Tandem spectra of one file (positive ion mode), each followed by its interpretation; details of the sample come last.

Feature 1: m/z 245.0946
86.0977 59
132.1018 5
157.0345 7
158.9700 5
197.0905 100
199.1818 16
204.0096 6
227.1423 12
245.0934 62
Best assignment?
Ion formula C10H17N2O3S+; adduct and structure open. This scan alone may not settle the call. Retention 10.0 min.

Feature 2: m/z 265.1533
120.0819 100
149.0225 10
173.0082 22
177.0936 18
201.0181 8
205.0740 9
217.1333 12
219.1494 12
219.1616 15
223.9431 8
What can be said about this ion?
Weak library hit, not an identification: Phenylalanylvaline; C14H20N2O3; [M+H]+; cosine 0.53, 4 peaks. Candidate ion formulas, none certain: C14H21N2O3+ (45% of fragment height). The first would be C14H20N2O3 as [M+H]+. Assuming C14H21N2O3+: fragment formulas: 219.1494 C13H19N2O+, 217.1333 C13H17N2O+, 149.0225 C8H5O3+, 120.0819 C8H10N+. Losses from the precursor: CH2O2 to 219.1494. Retention 10.2 min.

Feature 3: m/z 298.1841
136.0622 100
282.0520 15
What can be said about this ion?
Candidate ion formulas, none certain: C12H28NO7+ (59% of fragment height). Retention 10.3 min.

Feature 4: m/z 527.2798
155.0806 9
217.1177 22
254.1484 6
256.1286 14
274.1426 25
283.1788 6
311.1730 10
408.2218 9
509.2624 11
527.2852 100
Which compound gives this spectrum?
Likely formula C23H38N6O8 ([M+H]+, ion C23H39N6O8+). Estimated probability 0.83. Retention 10.3 min.
Fragment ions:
217.1177 C9H17N2O4+
256.1286 C11H18N3O4+
527.2852 precursor
Chance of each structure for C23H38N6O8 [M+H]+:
CC(C)C(NC(=O)C1CCCN1C(=O)CN)C(=O)NCC(=O)N1CCCC1C(=O)NC(C(=O)O)C(C)O (in silico) (11%)
none of these (89%)

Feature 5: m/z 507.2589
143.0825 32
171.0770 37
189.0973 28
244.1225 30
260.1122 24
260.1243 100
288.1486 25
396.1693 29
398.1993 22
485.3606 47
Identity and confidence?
No annotation. Retention 10.4 min.

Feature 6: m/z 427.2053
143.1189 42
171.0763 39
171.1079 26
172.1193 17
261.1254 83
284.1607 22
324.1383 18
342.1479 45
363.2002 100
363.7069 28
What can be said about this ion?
Unknown. Retention 10.5 min.

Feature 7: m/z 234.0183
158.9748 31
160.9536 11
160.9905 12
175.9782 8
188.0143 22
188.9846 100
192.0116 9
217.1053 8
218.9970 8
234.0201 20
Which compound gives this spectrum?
Reads as inorganic or metal-containing ion. Estimated probability 0.80. Retention 10.5 min.

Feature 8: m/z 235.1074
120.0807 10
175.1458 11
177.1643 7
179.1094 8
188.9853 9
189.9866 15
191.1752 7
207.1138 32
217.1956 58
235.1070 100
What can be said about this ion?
Tentative composition C12H15N2O3+. Retention 10.5 min.

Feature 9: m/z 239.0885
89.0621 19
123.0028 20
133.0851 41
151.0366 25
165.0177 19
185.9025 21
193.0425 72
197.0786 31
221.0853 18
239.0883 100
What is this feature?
Losses from the precursor: C2H2O to 197.0786. Retention 10.5 min.

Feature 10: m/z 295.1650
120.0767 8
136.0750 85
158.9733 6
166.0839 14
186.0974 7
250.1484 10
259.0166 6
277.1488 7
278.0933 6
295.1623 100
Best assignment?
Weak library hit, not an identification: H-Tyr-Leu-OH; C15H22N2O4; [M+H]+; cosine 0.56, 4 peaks. Retention 10.5 min.

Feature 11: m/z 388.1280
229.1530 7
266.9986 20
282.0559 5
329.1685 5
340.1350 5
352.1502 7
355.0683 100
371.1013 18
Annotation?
Reads as siloxane background ion. This scan alone may not settle the call. Estimated probability 0.93. Retention 10.5 min.

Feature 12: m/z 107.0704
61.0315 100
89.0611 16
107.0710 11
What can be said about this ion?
Likely formula C4H10O3 ([M+H]+, ion C4H11O3+). Some main peaks are unassigned, so the spectrum may be mixed. Retention 10.5 min.

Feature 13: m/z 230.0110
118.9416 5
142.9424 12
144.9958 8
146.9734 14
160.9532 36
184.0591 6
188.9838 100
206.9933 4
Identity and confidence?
Reads as inorganic or metal-containing ion. Estimated probability 0.80. Retention 10.5 min.

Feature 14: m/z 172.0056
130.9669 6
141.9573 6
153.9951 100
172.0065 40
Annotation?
Candidate ion formulas, none certain: C6H6NO3S+ (47% of fragment height). The first would be C6H5NO3S as [M+H]+. Losses from the precursor: H2O to 153.9951. Retention 10.6 min.

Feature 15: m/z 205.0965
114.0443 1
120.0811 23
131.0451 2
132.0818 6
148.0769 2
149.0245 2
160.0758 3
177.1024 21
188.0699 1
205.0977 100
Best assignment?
Tentatively O=C1CNC(=O)C(Cc2ccccc2)N1 or a related isomer (C11H12N2O2, [M+H]+). Class: Carboxylic acids and derivatives. Estimated probability 0.56. Retention 10.6 min.
Fragment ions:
120.0811 C8H10N+
132.0818 C9H10N+
148.0769 C9H10NO+
160.0758 C10H10NO+
177.1024 C10H13N2O+
188.0699 C11H10NO2+
205.0977 precursor
Chance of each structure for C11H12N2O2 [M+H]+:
O=C1CNC(=O)C(Cc2ccccc2)N1 (56%)
none of these (44%)

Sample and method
MS platform: TripleTOF 5600
Study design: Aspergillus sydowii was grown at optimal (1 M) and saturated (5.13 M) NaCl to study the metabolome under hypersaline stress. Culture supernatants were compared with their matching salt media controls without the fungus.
Preparation in this study: Cell-free supernatant lyophilized, extracted with cold acetone, resuspended in water:acetonitrile 95:5. Phenyl-Hexyl nanoLC, TripleTOF 5600+ ESI positive, data-dependent acquisition.
Method: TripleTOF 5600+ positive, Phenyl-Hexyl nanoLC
Run type: pooled QC
Data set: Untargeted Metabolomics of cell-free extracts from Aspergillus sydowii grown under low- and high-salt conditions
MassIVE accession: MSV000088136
